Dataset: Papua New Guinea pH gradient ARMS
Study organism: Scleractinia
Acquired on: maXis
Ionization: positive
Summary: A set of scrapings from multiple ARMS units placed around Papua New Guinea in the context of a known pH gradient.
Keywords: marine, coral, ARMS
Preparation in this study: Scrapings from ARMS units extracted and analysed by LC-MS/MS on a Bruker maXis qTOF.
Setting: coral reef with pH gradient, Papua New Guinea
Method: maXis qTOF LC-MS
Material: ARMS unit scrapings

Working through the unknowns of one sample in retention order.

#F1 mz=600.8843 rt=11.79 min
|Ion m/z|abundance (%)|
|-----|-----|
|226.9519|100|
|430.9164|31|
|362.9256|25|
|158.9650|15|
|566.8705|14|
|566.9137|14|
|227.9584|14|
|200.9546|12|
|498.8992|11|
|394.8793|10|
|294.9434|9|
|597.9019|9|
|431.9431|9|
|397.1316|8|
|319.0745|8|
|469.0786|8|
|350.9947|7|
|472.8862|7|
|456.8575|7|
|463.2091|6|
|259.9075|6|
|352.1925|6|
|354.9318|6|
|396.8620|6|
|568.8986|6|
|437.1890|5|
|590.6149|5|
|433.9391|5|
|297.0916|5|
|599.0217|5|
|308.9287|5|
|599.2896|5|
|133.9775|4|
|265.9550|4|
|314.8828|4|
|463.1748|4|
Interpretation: Reads as inorganic or metal-containing ion. This scan alone may not settle the call. Confidence 0.78.

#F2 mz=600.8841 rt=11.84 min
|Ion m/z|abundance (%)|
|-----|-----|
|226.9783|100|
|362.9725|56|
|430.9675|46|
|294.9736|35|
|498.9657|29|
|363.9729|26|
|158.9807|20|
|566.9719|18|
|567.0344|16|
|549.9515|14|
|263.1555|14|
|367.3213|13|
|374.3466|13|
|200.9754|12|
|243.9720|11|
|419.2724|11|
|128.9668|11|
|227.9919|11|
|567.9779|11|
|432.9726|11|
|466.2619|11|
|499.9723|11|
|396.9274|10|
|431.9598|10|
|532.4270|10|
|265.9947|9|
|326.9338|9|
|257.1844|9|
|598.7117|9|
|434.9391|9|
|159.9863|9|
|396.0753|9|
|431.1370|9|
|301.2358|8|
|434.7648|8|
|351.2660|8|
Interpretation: Reads as inorganic or metal-containing ion. This scan alone may not settle the call. Confidence 0.78.

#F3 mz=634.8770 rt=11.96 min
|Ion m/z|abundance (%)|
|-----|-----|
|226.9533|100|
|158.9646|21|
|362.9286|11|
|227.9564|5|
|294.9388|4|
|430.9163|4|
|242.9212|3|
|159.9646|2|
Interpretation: Reads as inorganic or metal-containing ion. Confidence 0.80.

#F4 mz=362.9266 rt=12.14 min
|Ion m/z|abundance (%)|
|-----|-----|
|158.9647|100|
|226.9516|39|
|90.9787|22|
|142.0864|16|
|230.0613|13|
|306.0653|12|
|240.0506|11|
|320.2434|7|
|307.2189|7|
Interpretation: Reads as inorganic or metal-containing ion. Confidence 0.80.

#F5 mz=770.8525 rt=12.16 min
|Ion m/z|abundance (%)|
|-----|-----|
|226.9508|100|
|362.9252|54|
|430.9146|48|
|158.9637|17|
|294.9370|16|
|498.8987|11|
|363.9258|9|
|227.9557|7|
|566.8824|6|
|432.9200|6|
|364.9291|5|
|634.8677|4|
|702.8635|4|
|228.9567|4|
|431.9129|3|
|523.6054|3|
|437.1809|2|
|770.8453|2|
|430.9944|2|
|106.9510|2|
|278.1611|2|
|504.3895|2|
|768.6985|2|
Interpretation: Reads as salt cluster ion (C11H7O18F6Na10+). Confidence 0.90.

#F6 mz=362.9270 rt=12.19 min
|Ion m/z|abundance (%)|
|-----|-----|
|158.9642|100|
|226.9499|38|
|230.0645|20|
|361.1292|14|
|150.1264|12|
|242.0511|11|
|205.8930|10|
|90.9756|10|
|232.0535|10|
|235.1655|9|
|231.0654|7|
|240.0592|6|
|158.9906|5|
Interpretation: Reads as inorganic or metal-containing ion. Confidence 0.80.

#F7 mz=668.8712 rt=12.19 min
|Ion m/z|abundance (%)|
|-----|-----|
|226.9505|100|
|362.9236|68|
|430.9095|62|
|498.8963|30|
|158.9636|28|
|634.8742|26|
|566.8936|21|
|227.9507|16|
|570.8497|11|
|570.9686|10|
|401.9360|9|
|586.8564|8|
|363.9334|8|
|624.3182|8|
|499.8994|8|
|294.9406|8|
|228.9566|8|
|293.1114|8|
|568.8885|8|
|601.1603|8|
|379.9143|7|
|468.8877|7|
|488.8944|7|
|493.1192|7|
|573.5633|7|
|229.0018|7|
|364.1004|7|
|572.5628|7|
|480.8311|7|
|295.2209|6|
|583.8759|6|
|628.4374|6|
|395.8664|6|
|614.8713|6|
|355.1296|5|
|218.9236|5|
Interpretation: Reads as inorganic or metal-containing ion. Confidence 0.80.

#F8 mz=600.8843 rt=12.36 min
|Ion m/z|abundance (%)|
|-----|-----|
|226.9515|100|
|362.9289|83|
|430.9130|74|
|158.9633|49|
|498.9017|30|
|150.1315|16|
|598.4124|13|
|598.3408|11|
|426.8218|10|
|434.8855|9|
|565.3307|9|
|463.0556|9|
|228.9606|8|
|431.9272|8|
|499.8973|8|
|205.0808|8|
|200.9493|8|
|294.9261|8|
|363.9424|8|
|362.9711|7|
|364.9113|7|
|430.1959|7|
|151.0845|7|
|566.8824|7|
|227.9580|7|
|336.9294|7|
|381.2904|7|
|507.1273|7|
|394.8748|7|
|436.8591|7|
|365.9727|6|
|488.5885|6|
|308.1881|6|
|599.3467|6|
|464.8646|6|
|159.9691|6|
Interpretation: Reads as inorganic or metal-containing ion. Confidence 0.80.

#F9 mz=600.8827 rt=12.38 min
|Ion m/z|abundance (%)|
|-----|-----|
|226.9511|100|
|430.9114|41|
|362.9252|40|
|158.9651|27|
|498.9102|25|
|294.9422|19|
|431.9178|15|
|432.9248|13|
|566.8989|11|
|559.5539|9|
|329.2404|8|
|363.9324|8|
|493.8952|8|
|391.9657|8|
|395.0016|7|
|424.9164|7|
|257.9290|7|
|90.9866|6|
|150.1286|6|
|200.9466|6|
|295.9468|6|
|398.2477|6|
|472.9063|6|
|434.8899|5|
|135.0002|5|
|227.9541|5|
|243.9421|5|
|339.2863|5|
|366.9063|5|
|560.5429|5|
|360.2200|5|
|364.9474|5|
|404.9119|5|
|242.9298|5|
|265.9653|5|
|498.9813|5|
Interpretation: Reads as inorganic or metal-containing ion. Confidence 0.80.

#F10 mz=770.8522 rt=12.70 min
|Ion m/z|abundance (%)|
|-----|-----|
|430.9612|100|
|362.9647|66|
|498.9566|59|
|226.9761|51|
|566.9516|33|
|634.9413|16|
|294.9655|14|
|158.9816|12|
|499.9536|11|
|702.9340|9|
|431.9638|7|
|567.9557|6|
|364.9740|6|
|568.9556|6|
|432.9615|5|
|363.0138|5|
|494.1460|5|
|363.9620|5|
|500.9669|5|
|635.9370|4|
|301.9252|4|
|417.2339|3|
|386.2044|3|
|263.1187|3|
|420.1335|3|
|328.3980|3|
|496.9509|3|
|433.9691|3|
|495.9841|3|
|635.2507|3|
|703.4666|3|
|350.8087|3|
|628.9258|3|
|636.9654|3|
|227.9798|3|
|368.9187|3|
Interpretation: Reads as salt cluster ion (C11H7O18F6Na10+). This scan alone may not settle the call. Confidence 0.88.

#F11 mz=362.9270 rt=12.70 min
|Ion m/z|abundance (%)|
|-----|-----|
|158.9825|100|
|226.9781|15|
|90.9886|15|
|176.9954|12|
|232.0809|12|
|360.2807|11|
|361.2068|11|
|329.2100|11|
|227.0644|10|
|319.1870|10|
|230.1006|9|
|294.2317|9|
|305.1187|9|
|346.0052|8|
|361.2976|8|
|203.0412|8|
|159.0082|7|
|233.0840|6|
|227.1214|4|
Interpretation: Reads as inorganic or metal-containing ion. This scan alone may not settle the call. Confidence 0.73.

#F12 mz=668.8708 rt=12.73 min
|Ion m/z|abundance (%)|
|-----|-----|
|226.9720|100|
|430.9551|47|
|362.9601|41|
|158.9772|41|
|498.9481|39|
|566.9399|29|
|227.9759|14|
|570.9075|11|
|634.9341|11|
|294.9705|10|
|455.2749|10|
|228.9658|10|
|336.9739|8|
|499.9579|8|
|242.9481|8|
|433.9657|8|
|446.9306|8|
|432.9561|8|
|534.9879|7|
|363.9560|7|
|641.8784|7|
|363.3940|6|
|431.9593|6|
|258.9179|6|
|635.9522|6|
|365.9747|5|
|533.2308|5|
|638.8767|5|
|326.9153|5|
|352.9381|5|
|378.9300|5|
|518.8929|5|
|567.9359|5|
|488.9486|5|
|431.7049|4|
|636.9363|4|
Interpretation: Reads as inorganic or metal-containing ion. This scan alone may not settle the call. Confidence 0.77.

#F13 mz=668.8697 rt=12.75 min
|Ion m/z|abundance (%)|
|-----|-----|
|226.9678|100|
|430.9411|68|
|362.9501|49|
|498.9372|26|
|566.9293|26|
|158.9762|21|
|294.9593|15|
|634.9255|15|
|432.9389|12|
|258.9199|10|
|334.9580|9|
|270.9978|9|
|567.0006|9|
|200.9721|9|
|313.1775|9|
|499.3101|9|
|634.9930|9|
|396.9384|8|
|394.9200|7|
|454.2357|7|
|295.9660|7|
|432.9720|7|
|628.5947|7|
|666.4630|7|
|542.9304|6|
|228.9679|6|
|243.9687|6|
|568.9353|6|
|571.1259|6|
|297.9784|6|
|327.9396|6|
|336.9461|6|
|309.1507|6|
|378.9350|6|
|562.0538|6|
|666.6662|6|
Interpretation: Reads as inorganic or metal-containing ion. This scan alone may not settle the call. Confidence 0.70.

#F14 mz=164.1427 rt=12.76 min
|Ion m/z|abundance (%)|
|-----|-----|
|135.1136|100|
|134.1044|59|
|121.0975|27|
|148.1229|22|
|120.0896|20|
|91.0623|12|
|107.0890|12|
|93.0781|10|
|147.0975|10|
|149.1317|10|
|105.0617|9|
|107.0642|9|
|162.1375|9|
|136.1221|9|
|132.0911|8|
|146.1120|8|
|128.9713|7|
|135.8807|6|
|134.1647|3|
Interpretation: Ion formula probably C11H18N+. This scan alone may not settle the call. Much of the strong signal is not assigned to this ion.

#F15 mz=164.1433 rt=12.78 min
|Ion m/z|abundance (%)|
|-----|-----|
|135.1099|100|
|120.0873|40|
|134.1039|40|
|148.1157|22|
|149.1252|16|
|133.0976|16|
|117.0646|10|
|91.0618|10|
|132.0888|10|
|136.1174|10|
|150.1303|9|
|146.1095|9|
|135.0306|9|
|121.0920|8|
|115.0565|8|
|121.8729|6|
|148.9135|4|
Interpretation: Ion formula probably C11H18N+. This scan alone may not settle the call. Much of the strong signal is not assigned to this ion.

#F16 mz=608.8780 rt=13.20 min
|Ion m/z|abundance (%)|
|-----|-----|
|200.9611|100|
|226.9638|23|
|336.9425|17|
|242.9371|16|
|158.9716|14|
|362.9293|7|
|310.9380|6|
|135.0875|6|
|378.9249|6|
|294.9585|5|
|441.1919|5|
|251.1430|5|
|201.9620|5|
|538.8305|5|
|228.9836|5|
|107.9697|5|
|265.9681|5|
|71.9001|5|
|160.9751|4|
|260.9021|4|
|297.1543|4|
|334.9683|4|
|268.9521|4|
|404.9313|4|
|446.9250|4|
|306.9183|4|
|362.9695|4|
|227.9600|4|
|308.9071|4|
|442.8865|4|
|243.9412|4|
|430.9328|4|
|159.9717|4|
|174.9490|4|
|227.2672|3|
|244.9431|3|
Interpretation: Reads as inorganic or metal-containing ion. This scan alone may not settle the call. Confidence 0.77.

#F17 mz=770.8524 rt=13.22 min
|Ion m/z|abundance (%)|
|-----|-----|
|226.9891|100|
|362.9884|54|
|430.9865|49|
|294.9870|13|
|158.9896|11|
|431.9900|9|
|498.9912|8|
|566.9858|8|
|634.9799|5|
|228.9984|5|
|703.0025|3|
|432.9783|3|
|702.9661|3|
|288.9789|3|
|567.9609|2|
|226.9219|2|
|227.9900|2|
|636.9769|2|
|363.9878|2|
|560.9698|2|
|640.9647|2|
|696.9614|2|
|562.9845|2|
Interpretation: Reads as salt cluster ion (C11H7O18F6Na10+). This scan alone may not settle the call. Confidence 0.88.

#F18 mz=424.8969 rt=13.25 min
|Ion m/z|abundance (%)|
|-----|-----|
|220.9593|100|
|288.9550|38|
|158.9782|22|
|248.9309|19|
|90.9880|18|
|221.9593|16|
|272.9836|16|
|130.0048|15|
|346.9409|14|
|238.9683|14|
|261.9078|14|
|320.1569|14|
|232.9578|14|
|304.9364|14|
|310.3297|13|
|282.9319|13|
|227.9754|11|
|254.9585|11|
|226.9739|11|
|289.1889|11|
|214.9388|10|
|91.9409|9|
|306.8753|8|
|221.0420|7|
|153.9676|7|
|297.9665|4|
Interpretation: Reads as inorganic or metal-containing ion. This scan alone may not settle the call. Confidence 0.66.
